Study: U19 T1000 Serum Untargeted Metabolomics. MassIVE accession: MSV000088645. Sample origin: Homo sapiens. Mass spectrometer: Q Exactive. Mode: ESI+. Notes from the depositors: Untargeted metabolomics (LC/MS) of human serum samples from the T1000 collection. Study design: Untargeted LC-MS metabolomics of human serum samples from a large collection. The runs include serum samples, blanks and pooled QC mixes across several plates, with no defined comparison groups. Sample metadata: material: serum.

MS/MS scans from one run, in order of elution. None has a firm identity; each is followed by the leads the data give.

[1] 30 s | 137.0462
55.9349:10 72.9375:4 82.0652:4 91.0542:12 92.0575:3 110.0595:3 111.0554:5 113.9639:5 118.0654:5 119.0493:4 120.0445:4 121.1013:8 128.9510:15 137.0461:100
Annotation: Ion formula C5H5N4O+; adduct and structure open. A better scan would help confirm this.

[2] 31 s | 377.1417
62.0196:2 87.9285:2 91.8919:3 193.8988:3 224.2425:3 231.0840:51[C8H16NaO6+] 232.0871:5 241.0420:2 245.9551:3 247.9382:2 257.2494:2 309.9008:3 310.3809:2 377.1419:100[C14H26NaO10+ precursor]
Annotation: Ion formula probably C14H26NaO10+.

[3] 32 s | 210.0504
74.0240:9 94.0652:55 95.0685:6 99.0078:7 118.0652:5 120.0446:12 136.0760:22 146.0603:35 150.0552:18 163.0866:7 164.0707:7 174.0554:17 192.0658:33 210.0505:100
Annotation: Fragments with one fitting formula: 99.0078 C4H3O3+, 74.0240 C2H4NO2+.

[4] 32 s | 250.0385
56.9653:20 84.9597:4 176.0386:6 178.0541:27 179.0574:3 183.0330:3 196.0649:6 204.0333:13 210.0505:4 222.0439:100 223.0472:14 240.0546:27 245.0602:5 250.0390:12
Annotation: Likely calcium adduct ion: CaC10H12NO4+.

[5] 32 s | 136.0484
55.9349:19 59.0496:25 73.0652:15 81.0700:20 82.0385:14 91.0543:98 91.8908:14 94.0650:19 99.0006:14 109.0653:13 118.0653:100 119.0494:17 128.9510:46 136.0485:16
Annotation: Ion formula probably C4H7N3NaO+. Another ion of the same compound would help confirm this. Much of the strong signal is not assigned to this ion.

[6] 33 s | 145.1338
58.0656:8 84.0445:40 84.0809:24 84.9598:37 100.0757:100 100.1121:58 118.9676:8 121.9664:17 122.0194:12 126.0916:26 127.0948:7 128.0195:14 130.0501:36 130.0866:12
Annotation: Ion formula probably C7H17N2O+.

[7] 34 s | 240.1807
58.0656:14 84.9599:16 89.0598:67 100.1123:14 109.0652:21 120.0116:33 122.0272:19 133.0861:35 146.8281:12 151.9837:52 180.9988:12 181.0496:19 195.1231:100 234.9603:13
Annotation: Ion formula probably C10H26NO5+.

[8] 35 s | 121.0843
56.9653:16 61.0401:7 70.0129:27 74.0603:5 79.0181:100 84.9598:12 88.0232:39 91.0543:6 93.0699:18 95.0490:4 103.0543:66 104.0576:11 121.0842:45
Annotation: Ion formula probably C8H10N+. What was isolated is the M+1 isotope of that ion.

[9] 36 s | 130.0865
55.0183:8[C3H3O+] 56.0500:26[C3H6N+] 70.0654:8[C4H8N+] 71.0494:100[C4H7O+] 84.0445:9[C4H6NO+] 84.0809:11[C5H10N+] 86.0965:11[C5H12N+] 87.0041:16 88.9526:11 97.0076:6 98.0601:78[C5H8NO+] 107.9506:6 113.9639:11 130.0865:23[C6H12NO2+ precursor]
Annotation: C6H12NO2+; most likely C6H11NO2 as [M+H]+. No structure assigned.

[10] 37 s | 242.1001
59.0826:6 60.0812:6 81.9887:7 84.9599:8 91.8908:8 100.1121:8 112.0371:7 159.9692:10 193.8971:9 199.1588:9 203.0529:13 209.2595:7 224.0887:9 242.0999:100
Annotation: Ion formula C9H17NNaO5+; adduct and structure open. A better scan would help confirm this.

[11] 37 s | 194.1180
58.0656:15[C3H8N+] 83.9301:4 89.0598:46 125.9644:5 131.0526:5 131.9512:6 133.0862:11 135.0443:48[C8H7O2+] 136.0475:4 149.9614:5 170.9732:4 172.9430:4 172.9777:8 194.1180:100[C11H16NO2+ precursor]
Annotation: Ion formula probably C11H16NO2+.
Possible structures for C11H16NO2 [M]+ (probability): (3-carboxyphenyl)methyl-trimethylazanium, C[N+](C)(C)Cc1cccc(C(=O)O)c1, p=0.40; (4-carboxyphenyl)methyl-trimethylazanium, C[N+](C)(C)Cc1ccc(C(=O)O)cc1, p=0.05; not listed, p=0.55

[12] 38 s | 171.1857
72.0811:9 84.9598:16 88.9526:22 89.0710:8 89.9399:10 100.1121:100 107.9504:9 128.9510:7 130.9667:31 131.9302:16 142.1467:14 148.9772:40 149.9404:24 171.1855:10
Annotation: C10H23N2+; most likely C10H22N2 as [M+H]+. No structure assigned. Much of the strong signal is not assigned to this ion.

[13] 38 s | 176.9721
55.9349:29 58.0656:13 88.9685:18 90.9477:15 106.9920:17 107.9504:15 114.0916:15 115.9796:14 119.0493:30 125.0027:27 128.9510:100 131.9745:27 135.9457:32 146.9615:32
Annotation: Reads as inorganic or metal-containing ion.

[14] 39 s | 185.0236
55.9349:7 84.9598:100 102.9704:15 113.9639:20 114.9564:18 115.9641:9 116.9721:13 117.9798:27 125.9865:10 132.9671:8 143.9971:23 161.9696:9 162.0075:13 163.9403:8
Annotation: Reads as inorganic or metal-containing ion.

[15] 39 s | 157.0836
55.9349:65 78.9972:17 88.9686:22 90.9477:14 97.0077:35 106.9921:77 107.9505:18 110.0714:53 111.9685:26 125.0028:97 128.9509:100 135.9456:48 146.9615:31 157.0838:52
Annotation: Ion formula probably C6H14NaO3+. Another ion of the same compound would help confirm this. Much of the strong signal is not assigned to this ion.

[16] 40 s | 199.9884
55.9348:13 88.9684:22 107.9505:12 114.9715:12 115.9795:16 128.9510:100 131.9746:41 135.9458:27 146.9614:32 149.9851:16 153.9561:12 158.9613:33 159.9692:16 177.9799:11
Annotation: Reads as inorganic or metal-containing ion.

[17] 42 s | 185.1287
84.9598:53 105.9348:7 114.9563:12 116.9721:12 117.9798:15 125.1076:32[C7H13N2+] 126.0916:100[C7H12NO+] 127.0950:8 128.9510:8 143.1181:14[C7H15N2O+] 143.9969:9 162.0074:9 163.9403:12 185.1288:21[C9H17N2O2+ precursor]
Annotation: [M+H]+ of C9H16N2O2; best candidate, uncertain: N-[3-(2-oxopyrrolidin-1-yl)propyl]acetamide, CC(=O)NCCCN1CCCC1=O.
Possible structures for C9H16N2O2 [M+H]+ (probability): N-[3-(2-oxopyrrolidin-1-yl)propyl]acetamide, CC(=O)NCCCN1CCCC1=O, p=0.50; not listed, p=0.50

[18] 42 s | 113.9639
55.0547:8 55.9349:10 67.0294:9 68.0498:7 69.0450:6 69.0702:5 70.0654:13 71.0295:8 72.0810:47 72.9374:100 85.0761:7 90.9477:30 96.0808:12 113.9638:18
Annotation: Likely iron adduct ion: FeC2H4NO+. A better scan would help confirm this.

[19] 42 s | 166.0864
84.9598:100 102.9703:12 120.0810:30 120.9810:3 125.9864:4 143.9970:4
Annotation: Ion formula C9H12NO2+; adduct and structure open. Much of the strong signal is not assigned to this ion.

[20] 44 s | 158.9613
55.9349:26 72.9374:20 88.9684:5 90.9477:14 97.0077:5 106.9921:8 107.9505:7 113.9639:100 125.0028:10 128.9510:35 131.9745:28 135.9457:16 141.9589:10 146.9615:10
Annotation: Reads as inorganic or metal-containing ion.

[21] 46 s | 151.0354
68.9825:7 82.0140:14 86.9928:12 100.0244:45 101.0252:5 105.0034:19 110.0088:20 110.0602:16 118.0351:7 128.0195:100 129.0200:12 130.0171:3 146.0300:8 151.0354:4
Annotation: Likely magnesium adduct ion: MgC5H7N2O2+.

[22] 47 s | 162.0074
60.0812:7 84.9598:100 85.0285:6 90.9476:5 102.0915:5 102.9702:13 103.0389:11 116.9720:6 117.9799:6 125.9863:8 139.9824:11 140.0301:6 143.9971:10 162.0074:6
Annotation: Reads as inorganic or metal-containing ion.

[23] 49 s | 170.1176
60.0448:8[C2H6NO+] 72.0811:7[C4H10N+] 84.9598:12 88.9527:20 93.0699:9[C7H9+] 100.1121:76[C6H14N+] 107.9505:7 110.0964:6[C7H12N+] 130.0170:5 130.9666:19 135.0805:6[C9H11O+] 142.1466:17 148.9772:22 170.1176:100[C9H16NO2+ precursor]
Annotation: Ion formula probably C9H16NO2+.

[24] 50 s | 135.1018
55.9349:10 59.0495:3 66.9212:3 67.0858:3 71.0691:3 72.9374:3 73.0650:100[C4H9O+ (*CCOCC)] 74.0683:4 89.0598:16[C4H9O2+] 90.9477:11 91.0543:13 108.0445:5 109.0655:3 118.0653:4
Annotation: Likely 2-(2-Ethoxyethoxy)ethanol, CCOCCOCCO (C6H14O3, [M+H]+).
Possible structures for C6H14O3 [M+H]+ (probability): 2-(2-Ethoxyethoxy)ethanol, CCOCCOCCO, p=0.81; not listed, p=0.19

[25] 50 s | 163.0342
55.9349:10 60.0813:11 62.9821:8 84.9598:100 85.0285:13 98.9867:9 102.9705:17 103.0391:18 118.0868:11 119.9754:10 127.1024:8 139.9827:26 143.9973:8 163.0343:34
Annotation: Fragments with one fitting formula: 85.0285 C4H5O2+.

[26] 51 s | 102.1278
56.9652:4 57.0703:3[C4H9+] 58.0655:4[C3H8N+] 60.0448:2 70.0129:1 72.0811:2[C4H10N+] 74.0603:1 74.0967:14[C4H12N+] 79.0180:2 84.9598:6 85.0285:1 88.0232:1 97.0076:1 102.1278:100[C6H16N+ precursor]
Annotation: C6H16N+; most likely C6H15N as [M+H]+. No structure assigned. Class: Organonitrogen compounds.
Possible structures for C6H15N [M+H]+ (probability): Triethylamine, CCN(CC)CC, p=0.62; not listed, p=0.38

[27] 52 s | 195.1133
58.0656:6[C3H8N+] 70.0654:43[C4H8N+] 98.0601:14[C5H8NO+] 121.0285:11[C7H5O2+] 125.9643:3 126.9724:3 131.9510:3 135.0443:16[C8H7O2+] 136.0479:3 137.0601:4[C8H9O2+] 149.9613:3 172.9778:5 179.0705:3 195.1132:100[C10H15N2O2+ precursor]
Annotation: Tentatively O=C1C2CCCN2C(=O)C2CCCN12 or a related isomer (C10H14N2O2, [M+H]+).
Possible structures for C10H14N2O2 [M+H]+ (probability): O=C1C2CCCN2C(=O)C2CCCN12, p=0.60; C=CCC1NC(=O)C2CCCN2C1=O, p=0.03; not listed, p=0.37

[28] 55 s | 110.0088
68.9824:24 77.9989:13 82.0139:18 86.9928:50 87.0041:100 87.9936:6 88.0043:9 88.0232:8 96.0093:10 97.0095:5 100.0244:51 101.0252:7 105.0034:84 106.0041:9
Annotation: Likely magnesium adduct ion: MgC3H4NO2+.

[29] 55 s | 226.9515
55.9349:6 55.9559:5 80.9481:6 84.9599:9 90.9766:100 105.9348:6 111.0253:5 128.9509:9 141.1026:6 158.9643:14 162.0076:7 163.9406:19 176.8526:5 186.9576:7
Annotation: Reads as inorganic or metal-containing ion.
